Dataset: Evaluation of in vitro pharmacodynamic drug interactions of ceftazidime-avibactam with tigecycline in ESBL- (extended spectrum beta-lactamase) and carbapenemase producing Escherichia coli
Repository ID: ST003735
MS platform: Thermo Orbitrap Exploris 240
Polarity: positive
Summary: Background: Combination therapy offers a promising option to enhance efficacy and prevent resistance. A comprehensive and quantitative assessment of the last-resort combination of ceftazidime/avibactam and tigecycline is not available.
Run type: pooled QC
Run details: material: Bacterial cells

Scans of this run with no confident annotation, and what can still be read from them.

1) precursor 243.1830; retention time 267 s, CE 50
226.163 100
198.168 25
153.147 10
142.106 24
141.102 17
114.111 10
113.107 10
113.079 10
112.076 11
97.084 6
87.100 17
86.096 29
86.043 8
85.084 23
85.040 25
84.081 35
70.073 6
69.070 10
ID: Small ions: 141.102 C7H13N2O+, 113.107 C6H13N2+, 112.076 C6H10NO+, 86.096 C5H12N+, 85.040 C3H5N2O+, 84.081 C5H10N+, 69.070 C5H9+. The spectrum may be mixed.

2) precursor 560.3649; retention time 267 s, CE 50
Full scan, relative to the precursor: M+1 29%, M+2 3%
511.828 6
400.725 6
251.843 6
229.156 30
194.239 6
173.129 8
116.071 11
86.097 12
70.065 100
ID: Small ions: 116.071 C5H10NO2+, 86.097 C5H12N+, 70.065 C4H8N+.

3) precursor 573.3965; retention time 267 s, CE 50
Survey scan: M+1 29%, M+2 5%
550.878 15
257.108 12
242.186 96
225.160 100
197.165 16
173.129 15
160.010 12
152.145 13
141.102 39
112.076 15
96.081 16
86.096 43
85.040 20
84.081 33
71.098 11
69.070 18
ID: Small ions: 173.129 C8H17N2O2+, 141.102 C7H13N2O+, 96.081 C6H10N+, 86.096 C5H12N+, 85.040 C3H5N2O+, 84.081 C5H10N+, 69.070 C5H9+. Candidate ion formulas, none certain: C27H53N6O7+, score 0.35.

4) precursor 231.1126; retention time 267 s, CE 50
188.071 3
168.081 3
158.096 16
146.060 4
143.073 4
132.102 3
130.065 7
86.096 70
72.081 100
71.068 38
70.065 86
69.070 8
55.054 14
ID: [M+H]+ of C13H14N2O2, probably Tetrahydroharman-3-carboxylic acid, CC1NC(C(=O)O)Cc2c1[nH]c1ccccc21. Confidence 0.83. The spectrum may be mixed.
Annotated peaks: m/z 158.096 C11H12N+; m/z 146.060 C9H8NO+; m/z 130.065 C9H8N+ indolylmethyl (quinolinium); m/z 72.081 C4H10N+; m/z 70.065 C4H8N+; m/z 69.070 C5H9+; m/z 55.054 C4H7+
Ranked candidates for C13H14N2O2 [M+H]+: Tetrahydroharman-3-carboxylic acid, CC1NC(C(=O)O)Cc2c1[nH]c1ccccc21, p=0.83; something else, p=0.17

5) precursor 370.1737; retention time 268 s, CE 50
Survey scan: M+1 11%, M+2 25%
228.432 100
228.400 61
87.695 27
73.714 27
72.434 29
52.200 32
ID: Composition C15H29KN3O5+; not identified further. Another ion of the same compound would help confirm this. Some main peaks are unassigned, so the spectrum may be mixed.

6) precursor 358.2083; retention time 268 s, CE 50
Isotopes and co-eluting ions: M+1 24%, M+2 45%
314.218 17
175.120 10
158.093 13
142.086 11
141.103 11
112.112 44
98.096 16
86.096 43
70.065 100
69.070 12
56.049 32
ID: C15H28N5O5+; most likely C15H27N5O5 as [M+H]+. No structure assigned. Confidence 0.81.
Annotated peaks: m/z 314.218 C14H28N5O3+; m/z 158.093 C6H12N3O2+; m/z 142.086 C7H12NO2+; m/z 141.103 C7H13N2O+; m/z 112.112 C7H14N+; m/z 98.096 C6H12N+; m/z 86.096 C5H12N+; m/z 70.065 C4H8N+; m/z 69.070 C5H9+; m/z 56.049 C3H6N+

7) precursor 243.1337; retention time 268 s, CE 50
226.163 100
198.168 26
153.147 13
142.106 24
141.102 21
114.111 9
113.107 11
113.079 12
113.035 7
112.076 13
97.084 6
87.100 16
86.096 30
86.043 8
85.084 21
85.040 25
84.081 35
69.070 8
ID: Composition C11H19N2O4+; not identified further. A better scan would help confirm this. Some main peaks are unassigned, so the spectrum may be mixed. The spectrum may be mixed.

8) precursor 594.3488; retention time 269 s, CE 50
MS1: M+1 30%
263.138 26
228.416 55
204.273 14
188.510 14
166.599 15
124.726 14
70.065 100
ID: Ion formula probably C29H48N5O8+. A better scan would help confirm this. Confidence 0.74.
Annotated peaks: m/z 263.138 C14H19N2O3+; m/z 70.065 C4H8N+
